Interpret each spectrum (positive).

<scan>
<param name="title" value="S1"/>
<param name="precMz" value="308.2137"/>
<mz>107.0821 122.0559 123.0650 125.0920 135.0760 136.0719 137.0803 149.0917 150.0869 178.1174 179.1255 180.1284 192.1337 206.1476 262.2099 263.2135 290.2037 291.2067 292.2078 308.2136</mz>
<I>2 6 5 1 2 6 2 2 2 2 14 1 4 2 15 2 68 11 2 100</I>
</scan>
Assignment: Precursor loses H2O to 290.2037, CH2O2 to 262.2099. Elutes at 4.3 min.

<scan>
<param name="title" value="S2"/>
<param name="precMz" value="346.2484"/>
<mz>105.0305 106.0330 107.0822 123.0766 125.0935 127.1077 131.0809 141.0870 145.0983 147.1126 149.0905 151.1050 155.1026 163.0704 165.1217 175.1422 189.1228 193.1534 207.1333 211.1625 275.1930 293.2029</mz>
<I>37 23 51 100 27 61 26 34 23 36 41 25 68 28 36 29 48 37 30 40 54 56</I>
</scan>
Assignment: No confident match or formula. Elutes at 4.3 min.

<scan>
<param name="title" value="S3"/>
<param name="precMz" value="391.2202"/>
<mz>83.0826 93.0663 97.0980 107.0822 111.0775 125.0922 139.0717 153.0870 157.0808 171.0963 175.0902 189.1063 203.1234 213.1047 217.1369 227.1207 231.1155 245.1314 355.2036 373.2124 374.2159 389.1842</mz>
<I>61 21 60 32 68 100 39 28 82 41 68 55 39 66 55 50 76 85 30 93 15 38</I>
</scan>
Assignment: Ion formula probably C19H32N2NaO5+. This ion alone may not settle the call. Elutes at 4.4 min.
Peaks:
  111.0775 C5H12NaO+
  125.0922 C6H14NaO+
  213.1047 C13H13N2O+
  373.2124 C19H30N2NaO4+

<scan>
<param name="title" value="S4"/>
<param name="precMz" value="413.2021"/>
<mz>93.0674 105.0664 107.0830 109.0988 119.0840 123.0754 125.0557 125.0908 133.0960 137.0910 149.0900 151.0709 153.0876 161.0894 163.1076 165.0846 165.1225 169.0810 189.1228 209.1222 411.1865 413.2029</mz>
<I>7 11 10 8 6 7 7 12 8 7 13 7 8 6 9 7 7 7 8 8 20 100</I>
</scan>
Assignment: Small ions: 133.0960 C5H13N2O2+. Elutes at 4.4 min.

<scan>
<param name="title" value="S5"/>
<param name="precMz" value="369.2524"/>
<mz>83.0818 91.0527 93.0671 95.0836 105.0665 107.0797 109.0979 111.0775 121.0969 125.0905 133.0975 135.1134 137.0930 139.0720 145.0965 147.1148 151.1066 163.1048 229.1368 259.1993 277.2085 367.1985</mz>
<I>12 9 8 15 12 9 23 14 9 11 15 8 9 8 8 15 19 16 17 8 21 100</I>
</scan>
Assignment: Small ions: 151.1066 C5H15N2O3+. Elutes at 4.5 min.

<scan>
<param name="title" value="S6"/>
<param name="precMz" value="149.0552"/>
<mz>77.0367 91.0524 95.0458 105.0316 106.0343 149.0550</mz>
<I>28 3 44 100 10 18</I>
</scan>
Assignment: Candidate ion formulas, none certain: C4H9N2O4+ 0.27. Elutes at 4.6 min.

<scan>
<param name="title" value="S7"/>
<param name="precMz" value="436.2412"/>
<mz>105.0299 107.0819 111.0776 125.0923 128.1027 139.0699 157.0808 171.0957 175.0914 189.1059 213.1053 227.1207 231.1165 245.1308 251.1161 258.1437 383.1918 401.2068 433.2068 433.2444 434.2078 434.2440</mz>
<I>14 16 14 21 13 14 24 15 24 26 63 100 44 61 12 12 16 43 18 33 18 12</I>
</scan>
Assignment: Precursor loses H2O + NH3 to 401.2068. Elutes at 4.6 min.

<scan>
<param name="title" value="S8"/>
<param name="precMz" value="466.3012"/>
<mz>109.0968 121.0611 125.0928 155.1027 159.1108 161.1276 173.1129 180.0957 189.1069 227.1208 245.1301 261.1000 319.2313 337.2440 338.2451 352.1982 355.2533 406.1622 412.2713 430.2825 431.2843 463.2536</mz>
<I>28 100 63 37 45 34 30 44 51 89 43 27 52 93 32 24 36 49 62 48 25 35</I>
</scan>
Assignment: Ion formula probably C26H44NO4S+. This scan alone may not settle the call. Some main peaks are unassigned, so the spectrum may be mixed. Elutes at 4.6 min.

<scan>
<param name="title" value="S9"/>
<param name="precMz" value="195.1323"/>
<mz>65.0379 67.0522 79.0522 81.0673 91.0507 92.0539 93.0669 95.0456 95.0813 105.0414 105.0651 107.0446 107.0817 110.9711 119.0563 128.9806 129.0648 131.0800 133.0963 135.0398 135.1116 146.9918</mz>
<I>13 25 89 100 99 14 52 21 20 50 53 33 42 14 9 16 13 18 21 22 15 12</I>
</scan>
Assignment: Precursor loses C2H4O2 to 135.1116. Small ions: 135.1116 C5H15N2O2+. Elutes at 4.7 min.

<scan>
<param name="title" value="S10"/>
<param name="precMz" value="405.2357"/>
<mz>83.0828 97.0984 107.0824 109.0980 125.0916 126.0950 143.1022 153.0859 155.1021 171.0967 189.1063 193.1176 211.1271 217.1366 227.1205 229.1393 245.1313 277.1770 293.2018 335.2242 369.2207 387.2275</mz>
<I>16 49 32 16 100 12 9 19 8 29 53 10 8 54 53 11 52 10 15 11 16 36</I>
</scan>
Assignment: Precursor loses H2O to 387.2275. Elutes at 4.7 min.

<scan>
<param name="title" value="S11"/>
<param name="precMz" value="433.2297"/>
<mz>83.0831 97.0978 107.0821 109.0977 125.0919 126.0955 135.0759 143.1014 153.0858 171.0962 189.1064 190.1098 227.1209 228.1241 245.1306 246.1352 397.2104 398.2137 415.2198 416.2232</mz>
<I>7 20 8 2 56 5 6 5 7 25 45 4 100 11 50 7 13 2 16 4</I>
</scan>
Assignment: Precursor loses H2O to 415.2198, 2 H2O to 397.2104. Elutes at 4.9 min.

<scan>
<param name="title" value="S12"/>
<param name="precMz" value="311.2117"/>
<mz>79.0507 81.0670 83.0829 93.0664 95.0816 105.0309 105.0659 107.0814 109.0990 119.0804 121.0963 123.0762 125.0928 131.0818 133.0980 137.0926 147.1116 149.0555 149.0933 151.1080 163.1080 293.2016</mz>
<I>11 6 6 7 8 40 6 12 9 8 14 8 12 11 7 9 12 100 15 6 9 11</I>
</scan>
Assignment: Precursor loses H2O to 293.2016. Small ions: 147.1116 C6H15N2O2+, 119.0804 C4H11N2O2+. Elutes at 4.9 min.

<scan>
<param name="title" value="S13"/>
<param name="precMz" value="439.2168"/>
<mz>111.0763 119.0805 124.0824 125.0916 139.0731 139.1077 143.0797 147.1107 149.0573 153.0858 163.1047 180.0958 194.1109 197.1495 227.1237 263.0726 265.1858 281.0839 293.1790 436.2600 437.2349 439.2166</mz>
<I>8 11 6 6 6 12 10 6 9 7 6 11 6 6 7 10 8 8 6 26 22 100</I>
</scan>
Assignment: Small ions: 119.0805 C4H11N2O2+. Elutes at 5.0 min.

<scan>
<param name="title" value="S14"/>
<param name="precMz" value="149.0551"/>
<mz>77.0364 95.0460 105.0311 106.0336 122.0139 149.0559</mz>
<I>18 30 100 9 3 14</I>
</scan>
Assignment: Candidate ion formulas, none certain: C4H9N2O4+ 0.44. Elutes at 5.1 min.

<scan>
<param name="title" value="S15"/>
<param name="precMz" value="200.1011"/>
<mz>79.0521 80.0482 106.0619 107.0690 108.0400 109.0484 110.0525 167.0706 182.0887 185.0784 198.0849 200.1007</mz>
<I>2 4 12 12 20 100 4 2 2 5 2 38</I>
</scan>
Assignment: Likely formula C8H13N3O3 ([M+H]+, ion C8H14N3O3+). Elutes at 5.1 min.

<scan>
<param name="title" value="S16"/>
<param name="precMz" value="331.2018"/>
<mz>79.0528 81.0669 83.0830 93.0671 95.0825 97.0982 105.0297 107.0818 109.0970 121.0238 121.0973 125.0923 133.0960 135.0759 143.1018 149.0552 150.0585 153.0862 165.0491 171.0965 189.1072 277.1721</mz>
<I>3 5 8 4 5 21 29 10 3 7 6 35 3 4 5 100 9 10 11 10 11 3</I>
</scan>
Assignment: Ion formula probably C14H27N4O5+. The call may need more than this one scan. Elutes at 5.3 min.
Peaks:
  93.0671 C2H9N2O2+
  105.0297 C2H5N2O3+
  107.0818 C3H11N2O2+
  121.0238 C2H5N2O4+
  121.0973 C4H13N2O2+
  149.0552 C4H9N2O4+
  153.0862 C4H13N2O4+
  165.0491 C4H9N2O5+

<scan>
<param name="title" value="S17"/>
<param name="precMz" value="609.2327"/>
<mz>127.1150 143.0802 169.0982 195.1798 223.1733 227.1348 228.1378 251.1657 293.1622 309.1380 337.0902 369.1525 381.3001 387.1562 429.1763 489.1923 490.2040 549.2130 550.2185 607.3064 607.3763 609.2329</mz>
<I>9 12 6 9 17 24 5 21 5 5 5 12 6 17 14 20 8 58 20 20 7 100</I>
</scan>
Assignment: Ion formula probably C31H38NaO11+. This scan alone may not settle the call. Elutes at 5.3 min.
Peaks:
  251.1657 C15H23O3+
  293.1622 C13H25O7+
  609.2329 precursor

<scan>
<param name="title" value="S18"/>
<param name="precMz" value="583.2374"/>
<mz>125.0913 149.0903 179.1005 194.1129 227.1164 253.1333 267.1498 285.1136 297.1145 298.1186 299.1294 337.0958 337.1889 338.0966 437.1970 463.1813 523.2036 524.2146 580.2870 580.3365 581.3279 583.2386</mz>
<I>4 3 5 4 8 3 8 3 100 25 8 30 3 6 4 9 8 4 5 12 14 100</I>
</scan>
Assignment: Ion formula probably C26H40NaO13+. This scan alone may not settle the call. Elutes at 5.3 min.
Peaks:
  297.1145 C18H17O4+
  583.2386 precursor

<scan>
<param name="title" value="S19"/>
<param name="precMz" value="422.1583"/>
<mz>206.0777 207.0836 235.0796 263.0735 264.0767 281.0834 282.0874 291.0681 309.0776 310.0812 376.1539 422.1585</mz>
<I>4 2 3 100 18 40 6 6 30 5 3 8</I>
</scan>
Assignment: Candidate ion formulas, none certain: C19H24N3O8+ 0.34; C16H28N3O8S+ 0.29; C20H28N3O3S2+ 0.28. Elutes at 5.4 min.

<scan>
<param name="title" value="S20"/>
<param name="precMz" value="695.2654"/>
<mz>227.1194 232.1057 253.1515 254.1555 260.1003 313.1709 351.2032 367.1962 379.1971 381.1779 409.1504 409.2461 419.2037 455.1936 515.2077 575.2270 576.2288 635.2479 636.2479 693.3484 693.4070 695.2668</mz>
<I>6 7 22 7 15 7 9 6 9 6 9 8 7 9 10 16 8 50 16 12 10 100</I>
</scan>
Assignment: Precursor loses C2H4O2 to 635.2479, C6H12O6 to 515.2077. Elutes at 5.5 min.

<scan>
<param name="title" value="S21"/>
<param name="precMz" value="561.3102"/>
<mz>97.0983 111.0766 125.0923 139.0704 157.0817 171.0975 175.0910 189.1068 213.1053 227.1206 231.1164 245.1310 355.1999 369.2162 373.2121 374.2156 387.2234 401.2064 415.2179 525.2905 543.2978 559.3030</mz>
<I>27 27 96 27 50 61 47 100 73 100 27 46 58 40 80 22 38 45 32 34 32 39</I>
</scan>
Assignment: Precursor loses H2O to 543.2978, 2 H2O to 525.2905. Elutes at 5.5 min.

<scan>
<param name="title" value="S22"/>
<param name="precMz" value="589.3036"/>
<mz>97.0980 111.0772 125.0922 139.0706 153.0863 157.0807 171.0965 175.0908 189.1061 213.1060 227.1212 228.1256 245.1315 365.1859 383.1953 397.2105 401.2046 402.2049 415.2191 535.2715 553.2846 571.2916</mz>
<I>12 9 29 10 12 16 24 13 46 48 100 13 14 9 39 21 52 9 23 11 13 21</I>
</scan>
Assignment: Precursor loses H2O to 571.2916, 2 H2O to 553.2846, 3 H2O to 535.2715. Elutes at 5.7 min.

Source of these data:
Organism: Homo sapiens
Instrument: maXis
Preparation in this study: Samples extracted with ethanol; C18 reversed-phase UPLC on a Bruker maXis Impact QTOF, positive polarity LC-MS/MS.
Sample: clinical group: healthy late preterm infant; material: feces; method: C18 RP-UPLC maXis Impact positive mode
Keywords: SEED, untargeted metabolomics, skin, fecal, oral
